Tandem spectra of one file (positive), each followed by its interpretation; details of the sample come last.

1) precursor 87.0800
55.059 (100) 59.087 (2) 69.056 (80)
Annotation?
Best ion formula, uncertain: C5H11O+. A better scan would help confirm this. Some main peaks are unassigned, so the spectrum may be mixed. Elutes at 859 s.

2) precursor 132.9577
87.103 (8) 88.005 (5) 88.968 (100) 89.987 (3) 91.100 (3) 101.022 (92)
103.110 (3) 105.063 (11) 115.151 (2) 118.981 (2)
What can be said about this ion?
Reads as inorganic or metal-containing ion. A better scan would help confirm this. Elutes at 866 s.

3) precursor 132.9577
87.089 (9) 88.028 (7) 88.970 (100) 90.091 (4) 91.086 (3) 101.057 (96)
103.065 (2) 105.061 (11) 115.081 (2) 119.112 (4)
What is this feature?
Reads as inorganic or metal-containing ion. A better scan would help confirm this. Elutes at 867 s.

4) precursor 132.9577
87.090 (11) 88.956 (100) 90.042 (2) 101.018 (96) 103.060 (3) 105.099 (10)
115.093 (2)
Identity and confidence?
Reads as inorganic or metal-containing ion. A better scan would help confirm this. Elutes at 853 s.

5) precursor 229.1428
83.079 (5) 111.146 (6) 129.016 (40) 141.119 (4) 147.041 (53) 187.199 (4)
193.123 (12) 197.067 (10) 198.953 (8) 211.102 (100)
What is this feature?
Best ion formula, uncertain: C12H21O4+. A better scan would help confirm this. Some main peaks are unassigned, so the spectrum may be mixed. Elutes at 866 s.

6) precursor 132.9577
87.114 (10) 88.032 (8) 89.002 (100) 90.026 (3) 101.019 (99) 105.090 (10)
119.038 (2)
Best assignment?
Reads as inorganic or metal-containing ion. A better scan would help confirm this. Elutes at 862 s.

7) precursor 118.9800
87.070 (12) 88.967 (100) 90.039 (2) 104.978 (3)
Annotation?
Reads as inorganic or metal-containing ion. A better scan would help confirm this. Elutes at 859 s.

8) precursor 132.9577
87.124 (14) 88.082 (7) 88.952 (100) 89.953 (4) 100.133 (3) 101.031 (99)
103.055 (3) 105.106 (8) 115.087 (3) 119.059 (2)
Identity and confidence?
Reads as inorganic or metal-containing ion. A better scan would help confirm this. Elutes at 863 s.

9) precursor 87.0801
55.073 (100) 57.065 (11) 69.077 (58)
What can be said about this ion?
Composition C5H11O+; not identified further. A better scan would help confirm this. Some main peaks are unassigned, so the spectrum may be mixed. Elutes at 858 s.

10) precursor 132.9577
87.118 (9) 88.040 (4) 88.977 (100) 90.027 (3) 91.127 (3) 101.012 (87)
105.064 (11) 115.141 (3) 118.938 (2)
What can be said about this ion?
Reads as inorganic or metal-containing ion. A better scan would help confirm this. Elutes at 864 s.

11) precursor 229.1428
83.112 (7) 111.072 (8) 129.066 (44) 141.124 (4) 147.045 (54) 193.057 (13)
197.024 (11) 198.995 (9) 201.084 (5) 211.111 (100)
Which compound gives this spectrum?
Best ion formula, uncertain: C12H21O4+. A better scan would help confirm this. Some main peaks are unassigned, so the spectrum may be mixed. Elutes at 863 s.

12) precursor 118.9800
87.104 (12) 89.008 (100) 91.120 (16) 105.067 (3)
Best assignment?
Reads as inorganic or metal-containing ion. A better scan would help confirm this. Elutes at 852 s.

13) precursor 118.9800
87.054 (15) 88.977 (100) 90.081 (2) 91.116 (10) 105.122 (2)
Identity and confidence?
Reads as inorganic or metal-containing ion. A better scan would help confirm this. Elutes at 861 s.

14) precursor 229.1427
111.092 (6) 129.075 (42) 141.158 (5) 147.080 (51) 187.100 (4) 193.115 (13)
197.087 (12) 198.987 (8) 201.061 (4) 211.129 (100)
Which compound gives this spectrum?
Best ion formula, uncertain: C12H21O4+. A better scan would help confirm this. Elutes at 862 s.

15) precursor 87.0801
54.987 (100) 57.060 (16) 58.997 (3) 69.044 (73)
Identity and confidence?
Composition C5H11O+; not identified further. A better scan would help confirm this. Some main peaks are unassigned, so the spectrum may be mixed. Elutes at 860 s.

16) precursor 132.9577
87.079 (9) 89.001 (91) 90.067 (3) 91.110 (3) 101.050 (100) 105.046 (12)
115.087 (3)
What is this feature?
Reads as inorganic or metal-containing ion. A better scan would help confirm this. Elutes at 858 s.

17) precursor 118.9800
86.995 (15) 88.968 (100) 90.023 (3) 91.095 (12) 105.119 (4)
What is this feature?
Reads as inorganic or metal-containing ion. A better scan would help confirm this. Elutes at 860 s.

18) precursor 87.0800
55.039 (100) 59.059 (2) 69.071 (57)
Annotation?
Best ion formula, uncertain: C5H11O+. A better scan would help confirm this. Some main peaks are unassigned, so the spectrum may be mixed. Elutes at 854 s.

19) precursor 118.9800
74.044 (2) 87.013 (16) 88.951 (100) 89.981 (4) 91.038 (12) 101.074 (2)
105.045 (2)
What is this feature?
Reads as inorganic or metal-containing ion. A better scan would help confirm this. Elutes at 851 s.

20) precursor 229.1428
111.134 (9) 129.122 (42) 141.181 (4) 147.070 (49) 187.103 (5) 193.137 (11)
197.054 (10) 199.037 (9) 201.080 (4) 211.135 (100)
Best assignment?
Best ion formula, uncertain: C12H21O4+. A better scan would help confirm this. Some main peaks are unassigned, so the spectrum may be mixed. Elutes at 865 s.

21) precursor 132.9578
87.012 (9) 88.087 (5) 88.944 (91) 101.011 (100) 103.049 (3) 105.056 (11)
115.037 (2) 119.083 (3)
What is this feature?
Reads as inorganic or metal-containing ion. A better scan would help confirm this. Elutes at 860 s.

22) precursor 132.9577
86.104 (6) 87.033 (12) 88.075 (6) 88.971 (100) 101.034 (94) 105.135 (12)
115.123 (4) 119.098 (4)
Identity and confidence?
Reads as inorganic or metal-containing ion. A better scan would help confirm this. Elutes at 865 s.

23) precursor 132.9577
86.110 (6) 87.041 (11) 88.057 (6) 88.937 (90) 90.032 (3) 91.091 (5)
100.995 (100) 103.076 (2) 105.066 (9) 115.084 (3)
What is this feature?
Reads as inorganic or metal-containing ion. A better scan would help confirm this. Elutes at 856 s.

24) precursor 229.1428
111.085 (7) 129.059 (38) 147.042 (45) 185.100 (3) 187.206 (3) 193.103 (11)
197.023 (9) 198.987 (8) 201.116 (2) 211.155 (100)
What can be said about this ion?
Best ion formula, uncertain: C12H21O4+. A better scan would help confirm this. Some main peaks are unassigned, so the spectrum may be mixed. Elutes at 867 s.

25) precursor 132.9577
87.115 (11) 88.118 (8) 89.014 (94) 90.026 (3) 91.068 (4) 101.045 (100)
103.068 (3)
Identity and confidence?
Reads as inorganic or metal-containing ion. A better scan would help confirm this. Elutes at 855 s.

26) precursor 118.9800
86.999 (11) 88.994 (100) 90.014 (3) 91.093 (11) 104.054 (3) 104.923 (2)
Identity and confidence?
Reads as inorganic or metal-containing ion. A better scan would help confirm this. Elutes at 862 s.

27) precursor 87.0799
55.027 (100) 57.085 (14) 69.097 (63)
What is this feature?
Best ion formula, uncertain: C5H11O+. A better scan would help confirm this. Some main peaks are unassigned, so the spectrum may be mixed. Elutes at 852 s.

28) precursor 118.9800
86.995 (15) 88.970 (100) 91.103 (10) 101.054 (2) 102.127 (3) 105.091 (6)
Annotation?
Reads as inorganic or metal-containing ion. A better scan would help confirm this. Elutes at 858 s.

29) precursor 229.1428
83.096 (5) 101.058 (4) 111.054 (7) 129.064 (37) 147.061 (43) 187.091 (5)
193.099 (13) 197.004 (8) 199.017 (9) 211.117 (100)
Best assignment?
Best ion formula, uncertain: C12H21O4+. A better scan would help confirm this. Some main peaks are unassigned, so the spectrum may be mixed. Elutes at 861 s.

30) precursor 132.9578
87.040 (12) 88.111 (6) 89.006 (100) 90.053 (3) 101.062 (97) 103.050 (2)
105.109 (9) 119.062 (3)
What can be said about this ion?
Reads as inorganic or metal-containing ion. A better scan would help confirm this. Elutes at 857 s.

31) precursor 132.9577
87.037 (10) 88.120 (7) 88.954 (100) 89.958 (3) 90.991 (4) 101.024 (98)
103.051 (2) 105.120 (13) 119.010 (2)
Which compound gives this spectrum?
Reads as inorganic or metal-containing ion. A better scan would help confirm this. Elutes at 861 s.

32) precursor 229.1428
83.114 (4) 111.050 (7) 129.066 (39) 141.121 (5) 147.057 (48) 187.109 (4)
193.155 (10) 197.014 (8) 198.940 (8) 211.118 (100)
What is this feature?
Composition C12H21O4+; not identified further. A better scan would help confirm this. Some main peaks are unassigned, so the spectrum may be mixed. Elutes at 864 s.

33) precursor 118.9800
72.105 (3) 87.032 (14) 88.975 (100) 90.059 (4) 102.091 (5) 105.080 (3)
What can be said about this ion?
Reads as inorganic or metal-containing ion. A better scan would help confirm this. Elutes at 853 s.

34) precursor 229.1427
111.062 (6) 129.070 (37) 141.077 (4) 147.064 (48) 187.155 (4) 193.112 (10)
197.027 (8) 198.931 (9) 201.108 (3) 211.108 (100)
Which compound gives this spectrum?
Best ion formula, uncertain: C12H21O4+. A better scan would help confirm this. Some main peaks are unassigned, so the spectrum may be mixed. Elutes at 851 s.

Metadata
Source: Homo sapiens
Acquired on: LTQ Orbitrap Velos (Thermo Scientific)
Material: maternal plasma
Study: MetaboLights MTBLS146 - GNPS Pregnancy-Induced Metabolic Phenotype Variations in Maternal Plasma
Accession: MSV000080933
